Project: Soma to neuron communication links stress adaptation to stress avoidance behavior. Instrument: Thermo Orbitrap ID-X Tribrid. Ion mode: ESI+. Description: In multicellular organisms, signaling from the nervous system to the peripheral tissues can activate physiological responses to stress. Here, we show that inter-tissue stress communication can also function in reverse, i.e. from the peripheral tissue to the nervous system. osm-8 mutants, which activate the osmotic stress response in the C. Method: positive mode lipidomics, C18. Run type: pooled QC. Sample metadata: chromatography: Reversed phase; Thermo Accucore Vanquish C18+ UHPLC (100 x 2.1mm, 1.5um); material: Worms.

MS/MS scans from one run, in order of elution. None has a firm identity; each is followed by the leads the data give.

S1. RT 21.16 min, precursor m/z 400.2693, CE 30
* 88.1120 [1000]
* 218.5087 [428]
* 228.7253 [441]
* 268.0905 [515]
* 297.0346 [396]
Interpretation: Tentative composition C21H38NO6+. Much of the strong signal is not assigned to this ion.

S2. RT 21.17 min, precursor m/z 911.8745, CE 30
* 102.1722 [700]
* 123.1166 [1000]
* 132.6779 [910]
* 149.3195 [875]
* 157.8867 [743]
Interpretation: Tentative composition C56H115N2O6+. Another ion of the same compound would help confirm this. Much of the strong signal is not assigned to this ion.

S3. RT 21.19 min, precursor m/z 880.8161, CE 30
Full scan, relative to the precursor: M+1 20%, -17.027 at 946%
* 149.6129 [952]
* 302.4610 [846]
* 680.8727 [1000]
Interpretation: Tentative composition C55H108NO6+. What was isolated is the M+2 isotope of that ion.
